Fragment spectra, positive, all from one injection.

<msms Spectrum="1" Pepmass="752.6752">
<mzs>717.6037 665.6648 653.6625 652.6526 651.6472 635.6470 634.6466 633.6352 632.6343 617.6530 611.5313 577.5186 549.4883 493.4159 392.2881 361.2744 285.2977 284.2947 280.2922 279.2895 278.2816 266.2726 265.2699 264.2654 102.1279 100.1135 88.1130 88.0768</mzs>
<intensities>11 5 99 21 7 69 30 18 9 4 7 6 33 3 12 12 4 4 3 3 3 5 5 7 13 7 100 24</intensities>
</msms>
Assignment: Tentative composition C46H90NO6+. This scan alone may not settle the call. Eluted at 8.8 min.

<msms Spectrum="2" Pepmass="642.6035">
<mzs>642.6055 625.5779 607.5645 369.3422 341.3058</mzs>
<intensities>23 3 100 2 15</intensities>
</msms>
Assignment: Tentative composition C39H80NO5+. Eluted at 8.8 min.
Peak assignments: m/z 341.3058 C21H41O3+; m/z 607.5645 C39H75O4+; m/z 642.6055 C39H80NO5+ precursor

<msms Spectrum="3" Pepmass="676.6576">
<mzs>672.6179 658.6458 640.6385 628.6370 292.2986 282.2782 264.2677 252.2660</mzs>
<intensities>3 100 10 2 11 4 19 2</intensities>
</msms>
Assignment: A weak lead: Cer 44:2;O2, C44H85NO3, [M+H]+. Confidence 0.99. Eluted at 8.8 min.
Peak assignments: m/z 264.2677 C18H34N+; m/z 292.2986 C20H38N+; m/z 640.6385 C44H82NO+; m/z 658.6458 C44H84NO2+

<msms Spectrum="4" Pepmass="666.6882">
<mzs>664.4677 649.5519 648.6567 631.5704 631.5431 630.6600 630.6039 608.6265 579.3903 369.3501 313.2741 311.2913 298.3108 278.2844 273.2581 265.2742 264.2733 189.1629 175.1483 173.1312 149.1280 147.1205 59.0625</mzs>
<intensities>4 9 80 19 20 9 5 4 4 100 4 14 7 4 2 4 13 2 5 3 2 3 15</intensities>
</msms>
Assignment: Candidate ion formulas, none certain: C47H88N+ (score 0.09, explains 37%). Eluted at 8.9 min.

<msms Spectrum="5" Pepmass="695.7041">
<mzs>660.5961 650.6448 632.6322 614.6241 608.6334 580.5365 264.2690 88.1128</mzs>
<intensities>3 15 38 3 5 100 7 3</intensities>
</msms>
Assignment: Tentative composition C44H91N2O3+. Some main peaks are unassigned, so the spectrum may be mixed. Eluted at 8.9 min.

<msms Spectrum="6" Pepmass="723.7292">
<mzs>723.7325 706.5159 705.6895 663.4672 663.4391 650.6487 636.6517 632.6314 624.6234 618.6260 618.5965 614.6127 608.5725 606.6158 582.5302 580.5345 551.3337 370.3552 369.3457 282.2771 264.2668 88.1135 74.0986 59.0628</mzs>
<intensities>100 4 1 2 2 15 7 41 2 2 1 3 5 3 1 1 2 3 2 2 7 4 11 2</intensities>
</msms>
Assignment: Candidate ion formulas, none certain: C46H95N2O3+ (score 0.08, explains 33%). Eluted at 8.9 min.

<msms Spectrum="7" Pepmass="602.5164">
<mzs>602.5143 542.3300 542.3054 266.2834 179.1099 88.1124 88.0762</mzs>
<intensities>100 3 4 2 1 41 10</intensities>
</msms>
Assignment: Fragments with one fitting formula: 88.1124 C5H14N+, 88.0762 C4H10NO+. Candidate ion formulas, none certain: C38H68NO4+ (score 0.40, explains 71%). Eluted at 9.0 min.

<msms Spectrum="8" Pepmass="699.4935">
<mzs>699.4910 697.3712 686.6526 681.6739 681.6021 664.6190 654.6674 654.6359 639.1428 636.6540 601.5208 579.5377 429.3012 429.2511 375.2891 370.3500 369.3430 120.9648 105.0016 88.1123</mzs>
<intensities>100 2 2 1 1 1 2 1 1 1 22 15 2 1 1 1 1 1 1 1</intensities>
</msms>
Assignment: A weak lead: PA 34:0, C37H73O8P, [M+Na]+. This scan alone may not settle the call. Confidence 0.63. Eluted at 9.0 min.
Peak assignments: m/z 429.3012 C20H46O7P+; m/z 601.5208 C37H70NaO4+; m/z 699.4910 C37H73NaO8P+ precursor

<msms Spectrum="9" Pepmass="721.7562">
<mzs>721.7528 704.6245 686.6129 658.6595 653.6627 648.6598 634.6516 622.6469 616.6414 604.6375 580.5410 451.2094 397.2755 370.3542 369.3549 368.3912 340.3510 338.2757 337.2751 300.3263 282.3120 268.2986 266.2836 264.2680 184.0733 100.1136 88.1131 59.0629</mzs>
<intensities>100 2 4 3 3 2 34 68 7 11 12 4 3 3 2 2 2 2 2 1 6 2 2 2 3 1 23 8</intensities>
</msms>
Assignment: Fragments with one fitting formula: 88.1131 C5H14N+. Candidate ion formulas, none certain: C47H97N2O2+ (score 0.32, explains 53%). Eluted at 9.0 min.

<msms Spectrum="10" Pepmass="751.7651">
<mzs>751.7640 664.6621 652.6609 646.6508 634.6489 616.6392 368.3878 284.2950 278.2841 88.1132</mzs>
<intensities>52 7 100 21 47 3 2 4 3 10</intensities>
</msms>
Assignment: Fragments with one fitting formula: 88.1132 C5H14N+. Candidate ion formulas, none certain: C48H99N2O3+ (score 0.28, explains 80%). Eluted at 9.0 min.

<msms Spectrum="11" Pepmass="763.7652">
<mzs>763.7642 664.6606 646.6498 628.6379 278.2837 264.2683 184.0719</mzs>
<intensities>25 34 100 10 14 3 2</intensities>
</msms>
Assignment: C49H99N2O3+; most likely C49H95NO3 as [M+NH4]+. No structure assigned. Confidence 0.75. Eluted at 9.0 min.
Peak assignments: m/z 278.2837 C19H36N+; m/z 646.6498 C43H84NO2+; m/z 664.6606 C43H86NO3+; m/z 763.7642 C49H99N2O3+ precursor

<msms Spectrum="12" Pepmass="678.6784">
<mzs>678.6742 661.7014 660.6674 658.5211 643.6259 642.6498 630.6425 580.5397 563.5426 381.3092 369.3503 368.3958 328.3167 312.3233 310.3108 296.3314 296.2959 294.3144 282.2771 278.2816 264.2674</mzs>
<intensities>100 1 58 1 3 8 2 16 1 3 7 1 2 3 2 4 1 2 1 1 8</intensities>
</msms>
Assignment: A weak lead: Cer 44:1;O2, C44H87NO3, [M+H]+. Confidence 0.56. Eluted at 9.0 min.
Peak assignments: m/z 264.2674 C18H34N+; m/z 296.3314 C20H42N+; m/z 369.3503 C27H45+; m/z 660.6674 C44H86NO2+; m/z 678.6742 C44H88NO3+ precursor

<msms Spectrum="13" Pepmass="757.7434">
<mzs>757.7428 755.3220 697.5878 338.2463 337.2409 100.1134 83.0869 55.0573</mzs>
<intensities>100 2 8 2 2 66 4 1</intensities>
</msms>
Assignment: Fragments with one fitting formula: 100.1134 C6H14N+, 83.0869 C6H11+. Candidate ion formulas, none certain: C46H97N2O5+ (score 0.08, explains 73%). Eluted at 9.1 min.

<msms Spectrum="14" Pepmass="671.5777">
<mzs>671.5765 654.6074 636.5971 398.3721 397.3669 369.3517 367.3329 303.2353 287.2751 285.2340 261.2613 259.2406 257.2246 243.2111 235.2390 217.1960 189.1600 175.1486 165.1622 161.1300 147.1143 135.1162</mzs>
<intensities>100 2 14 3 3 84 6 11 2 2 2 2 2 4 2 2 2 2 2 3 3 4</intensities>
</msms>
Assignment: A weak lead: CE 20:5, C47H74O2, [M+H]+. This scan alone may not settle the call. Confidence 0.68. Eluted at 9.2 min.
Peak assignments: m/z 135.1162 C10H15+; m/z 243.2111 C18H27+; m/z 369.3517 C27H45+; m/z 671.5765 C47H75O2+ precursor

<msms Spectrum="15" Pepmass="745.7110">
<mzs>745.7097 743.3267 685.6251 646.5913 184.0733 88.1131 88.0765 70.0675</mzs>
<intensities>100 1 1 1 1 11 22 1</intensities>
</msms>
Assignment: Fragments with one fitting formula: 88.1131 C5H14N+, 88.0765 C4H10NO+. Eluted at 9.2 min.

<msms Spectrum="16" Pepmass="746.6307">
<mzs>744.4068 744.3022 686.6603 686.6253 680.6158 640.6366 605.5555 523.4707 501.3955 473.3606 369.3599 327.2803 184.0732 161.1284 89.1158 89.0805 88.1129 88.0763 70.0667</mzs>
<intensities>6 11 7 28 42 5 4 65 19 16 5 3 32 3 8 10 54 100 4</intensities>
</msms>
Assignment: Fragments with one fitting formula: 88.1129 C5H14N+, 88.0763 C4H10NO+. Candidate ion formulas, none certain: C46H84NO6+ (score 0.48, explains 74%). Eluted at 9.2 min.

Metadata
Run type: pooled QC
Method: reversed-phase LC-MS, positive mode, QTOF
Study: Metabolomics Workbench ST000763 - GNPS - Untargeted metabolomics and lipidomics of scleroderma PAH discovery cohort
